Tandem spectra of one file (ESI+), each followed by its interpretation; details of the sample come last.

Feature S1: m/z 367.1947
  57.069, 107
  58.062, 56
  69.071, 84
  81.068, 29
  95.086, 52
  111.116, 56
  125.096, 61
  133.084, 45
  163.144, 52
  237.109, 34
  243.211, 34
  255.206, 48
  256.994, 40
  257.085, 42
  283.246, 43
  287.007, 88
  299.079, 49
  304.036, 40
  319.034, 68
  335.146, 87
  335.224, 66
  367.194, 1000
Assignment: No formula scored well. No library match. Retention time: 15.5 min.

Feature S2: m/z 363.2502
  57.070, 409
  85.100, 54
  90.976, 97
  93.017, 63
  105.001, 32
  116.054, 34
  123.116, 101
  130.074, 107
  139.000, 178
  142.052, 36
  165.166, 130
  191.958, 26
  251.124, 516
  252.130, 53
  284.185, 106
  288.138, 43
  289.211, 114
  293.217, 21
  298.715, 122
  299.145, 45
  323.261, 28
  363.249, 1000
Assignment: Best ion formula, uncertain: C22H35O4+. A better scan would help confirm this. Retention time: 16.4 min.

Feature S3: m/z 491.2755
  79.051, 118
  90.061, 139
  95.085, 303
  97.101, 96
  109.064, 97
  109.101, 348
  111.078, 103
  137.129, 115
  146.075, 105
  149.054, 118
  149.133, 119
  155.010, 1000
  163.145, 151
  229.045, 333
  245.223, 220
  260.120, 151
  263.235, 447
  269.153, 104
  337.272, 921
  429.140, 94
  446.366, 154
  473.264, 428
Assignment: Neutral losses: H2O to 473.264. Ranked ion formulas (unconfirmed): C29H40NaO5+ (score 0.09, explains 85%). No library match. Retention time: 16.4 min.

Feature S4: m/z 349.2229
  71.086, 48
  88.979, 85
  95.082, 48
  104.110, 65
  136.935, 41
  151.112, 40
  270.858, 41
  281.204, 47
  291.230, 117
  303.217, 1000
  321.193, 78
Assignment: Neutral losses: CH2O2 to 303.217. Ranked ion formulas (unconfirmed): C18H29N4O3+ (score 0.13, explains 55%). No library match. Retention time: 16.3 min.

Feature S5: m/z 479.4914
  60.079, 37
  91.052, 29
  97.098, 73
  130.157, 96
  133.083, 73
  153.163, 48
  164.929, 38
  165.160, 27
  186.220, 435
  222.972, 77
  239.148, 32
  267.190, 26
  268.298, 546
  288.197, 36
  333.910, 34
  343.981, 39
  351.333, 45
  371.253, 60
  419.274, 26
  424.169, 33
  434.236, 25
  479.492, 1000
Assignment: Ranked ion formulas (unconfirmed): C31H63N2O+ (score 0.15, explains 41%). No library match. Retention time: 15.8 min.

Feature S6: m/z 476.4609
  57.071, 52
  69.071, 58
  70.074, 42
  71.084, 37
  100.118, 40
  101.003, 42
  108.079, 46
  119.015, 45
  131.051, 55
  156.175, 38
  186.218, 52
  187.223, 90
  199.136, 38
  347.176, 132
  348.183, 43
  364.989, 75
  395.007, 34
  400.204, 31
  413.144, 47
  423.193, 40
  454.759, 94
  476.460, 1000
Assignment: No formula scored well. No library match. Retention time: 16.0 min.

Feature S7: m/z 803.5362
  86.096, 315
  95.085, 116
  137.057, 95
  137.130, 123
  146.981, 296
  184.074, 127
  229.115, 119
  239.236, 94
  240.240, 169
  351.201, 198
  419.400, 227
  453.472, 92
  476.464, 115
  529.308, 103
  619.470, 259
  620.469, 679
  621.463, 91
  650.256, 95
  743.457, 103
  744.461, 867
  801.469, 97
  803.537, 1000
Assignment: Neutral losses: C3H9N to 744.461. No formula scored well. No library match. Retention time: 16.5 min.

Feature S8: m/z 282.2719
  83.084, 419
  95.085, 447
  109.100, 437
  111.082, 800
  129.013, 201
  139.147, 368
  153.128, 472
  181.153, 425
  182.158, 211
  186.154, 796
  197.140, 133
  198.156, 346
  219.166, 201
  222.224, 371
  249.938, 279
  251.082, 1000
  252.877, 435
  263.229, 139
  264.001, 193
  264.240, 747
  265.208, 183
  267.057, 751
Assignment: No formula scored well. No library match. Retention time: 16.3 min.

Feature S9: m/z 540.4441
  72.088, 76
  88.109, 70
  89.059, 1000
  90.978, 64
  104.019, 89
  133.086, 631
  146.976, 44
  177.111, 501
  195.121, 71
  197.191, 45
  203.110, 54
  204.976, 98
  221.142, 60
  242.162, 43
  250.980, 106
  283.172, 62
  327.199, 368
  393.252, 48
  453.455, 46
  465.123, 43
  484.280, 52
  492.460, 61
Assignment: [M+NH4]+ of C28H58O8; a weak lead is CCCCCCCCCCCCCCOCCOCCOCCOCCOCCOCCOCCO or something close to it. Likely class: Organooxygen compounds. Retention time: 16.1 min.
Ranked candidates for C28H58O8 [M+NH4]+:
CCCCCCCCCCCCCCOCCOCCOCCOCCOCCOCCOCCO, p=55%
not listed, p=45%
Annotated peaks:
195.121 C8H19O5+
197.191 C13H25O+
327.199 C14H31O8+

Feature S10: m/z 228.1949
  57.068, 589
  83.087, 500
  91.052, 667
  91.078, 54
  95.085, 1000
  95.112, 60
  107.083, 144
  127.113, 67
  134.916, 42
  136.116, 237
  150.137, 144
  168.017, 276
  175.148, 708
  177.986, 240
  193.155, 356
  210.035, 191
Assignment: Best ion formula, uncertain: C13H26NO2+. Retention time: 16.0 min.

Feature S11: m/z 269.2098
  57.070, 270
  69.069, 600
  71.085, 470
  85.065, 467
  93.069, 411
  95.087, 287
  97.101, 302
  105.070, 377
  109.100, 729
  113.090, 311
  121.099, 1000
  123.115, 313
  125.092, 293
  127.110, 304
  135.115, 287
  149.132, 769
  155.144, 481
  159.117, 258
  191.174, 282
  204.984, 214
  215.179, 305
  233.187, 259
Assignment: Best ion formula, uncertain: C16H29O3+. A better scan would help confirm this. Retention time: 15.8 min.
Annotated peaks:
57.070 C4H9+
69.069 C5H9+
71.085 C5H11+
85.065 C5H9O+
93.069 C7H9+
95.087 C7H11+
97.101 C7H13+
105.070 C8H9+
109.100 C8H13+
127.110 C8H15O+
135.115 C10H15+
149.132 C11H17+
155.144 C10H19O+
215.179 C16H23+

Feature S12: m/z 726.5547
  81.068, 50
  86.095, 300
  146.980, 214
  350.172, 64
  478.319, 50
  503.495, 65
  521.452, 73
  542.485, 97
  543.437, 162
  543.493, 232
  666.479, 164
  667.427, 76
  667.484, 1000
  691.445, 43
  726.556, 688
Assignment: Neutral losses: C3H9N to 667.484. No formula scored well. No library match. Retention time: 16.3 min.

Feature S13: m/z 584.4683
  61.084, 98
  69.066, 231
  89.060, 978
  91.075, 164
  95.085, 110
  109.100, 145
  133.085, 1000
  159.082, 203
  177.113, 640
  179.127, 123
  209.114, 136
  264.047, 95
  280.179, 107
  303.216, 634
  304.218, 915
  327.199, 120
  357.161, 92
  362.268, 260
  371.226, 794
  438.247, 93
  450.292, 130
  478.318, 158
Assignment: No formula scored well. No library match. Retention time: 16.2 min.

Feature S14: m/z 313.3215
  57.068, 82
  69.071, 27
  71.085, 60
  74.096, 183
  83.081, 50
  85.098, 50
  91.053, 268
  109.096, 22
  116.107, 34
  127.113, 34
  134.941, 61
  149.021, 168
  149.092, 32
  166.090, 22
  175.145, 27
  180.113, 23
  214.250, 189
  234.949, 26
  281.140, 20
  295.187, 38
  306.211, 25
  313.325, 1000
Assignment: Composition C19H41N2O+; not identified further. A better scan would help confirm this. Retention time: 16.3 min.

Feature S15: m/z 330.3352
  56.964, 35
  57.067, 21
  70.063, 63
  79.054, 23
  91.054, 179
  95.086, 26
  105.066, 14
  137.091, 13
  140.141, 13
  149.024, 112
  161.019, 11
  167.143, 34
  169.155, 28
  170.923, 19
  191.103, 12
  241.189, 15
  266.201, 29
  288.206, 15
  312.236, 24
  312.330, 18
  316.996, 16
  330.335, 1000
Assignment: Composition C20H44NO2+; not identified further. A better scan would help confirm this. Retention time: 15.8 min.

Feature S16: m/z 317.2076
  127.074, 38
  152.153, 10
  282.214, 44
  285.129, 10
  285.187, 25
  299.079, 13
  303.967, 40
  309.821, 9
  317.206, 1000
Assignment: Best ion formula, uncertain: C18H30NaO3+. This ion alone may not settle the call. Retention time: 16.4 min.

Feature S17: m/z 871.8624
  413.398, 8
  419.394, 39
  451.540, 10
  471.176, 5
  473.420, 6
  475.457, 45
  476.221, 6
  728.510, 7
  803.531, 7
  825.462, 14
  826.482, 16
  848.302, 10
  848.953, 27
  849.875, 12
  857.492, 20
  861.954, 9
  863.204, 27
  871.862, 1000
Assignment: Best ion formula, uncertain: C54H112N4NaO2+. This ion alone may not settle the call. Retention time: 16.5 min.

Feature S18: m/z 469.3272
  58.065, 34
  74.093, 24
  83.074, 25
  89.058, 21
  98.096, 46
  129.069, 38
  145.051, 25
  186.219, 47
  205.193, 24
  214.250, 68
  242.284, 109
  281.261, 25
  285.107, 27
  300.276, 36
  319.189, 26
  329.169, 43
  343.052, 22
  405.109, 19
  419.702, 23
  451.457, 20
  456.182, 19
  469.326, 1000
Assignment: No formula scored well. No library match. Retention time: 16.5 min.

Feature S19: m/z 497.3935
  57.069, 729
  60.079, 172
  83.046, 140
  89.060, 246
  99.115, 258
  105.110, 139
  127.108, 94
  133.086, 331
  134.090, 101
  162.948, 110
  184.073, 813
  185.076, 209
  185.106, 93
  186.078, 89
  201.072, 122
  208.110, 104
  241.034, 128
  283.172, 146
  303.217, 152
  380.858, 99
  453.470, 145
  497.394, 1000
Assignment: No formula scored well. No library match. Retention time: 16.3 min.

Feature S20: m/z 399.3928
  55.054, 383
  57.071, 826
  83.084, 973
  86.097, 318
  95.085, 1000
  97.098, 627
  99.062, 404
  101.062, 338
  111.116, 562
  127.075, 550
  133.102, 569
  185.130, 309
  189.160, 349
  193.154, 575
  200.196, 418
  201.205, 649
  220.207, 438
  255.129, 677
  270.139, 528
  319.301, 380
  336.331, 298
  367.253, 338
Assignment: No formula scored well. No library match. Retention time: 16.0 min.

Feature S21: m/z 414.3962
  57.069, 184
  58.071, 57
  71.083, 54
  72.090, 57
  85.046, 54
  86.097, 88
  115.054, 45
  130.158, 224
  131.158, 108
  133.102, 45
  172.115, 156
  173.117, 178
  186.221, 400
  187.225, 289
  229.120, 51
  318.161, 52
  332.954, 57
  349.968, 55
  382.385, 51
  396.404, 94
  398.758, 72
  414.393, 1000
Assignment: No formula scored well. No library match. Retention time: 16.4 min.

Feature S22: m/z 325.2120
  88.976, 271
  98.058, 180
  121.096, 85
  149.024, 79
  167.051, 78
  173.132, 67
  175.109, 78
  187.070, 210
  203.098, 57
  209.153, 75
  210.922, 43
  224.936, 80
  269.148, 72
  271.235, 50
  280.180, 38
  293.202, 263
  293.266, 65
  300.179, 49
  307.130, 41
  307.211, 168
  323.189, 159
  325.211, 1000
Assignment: Neutral losses: C4H8 to 269.148. No formula scored well. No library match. Retention time: 16.3 min.

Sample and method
MS platform: 6545 Q-TOF LC/MS
Study design: Bronchoalveolar lavage fluid from mice with or without induced acute respiratory distress syndrome (ARDS) was profiled by untargeted metabolomics. ARDS mice were treated with engineered extracellular vesicles carrying IL10 or IL4, compared with LPS-only and sham groups and healthy controls.
Run type: blank
Title: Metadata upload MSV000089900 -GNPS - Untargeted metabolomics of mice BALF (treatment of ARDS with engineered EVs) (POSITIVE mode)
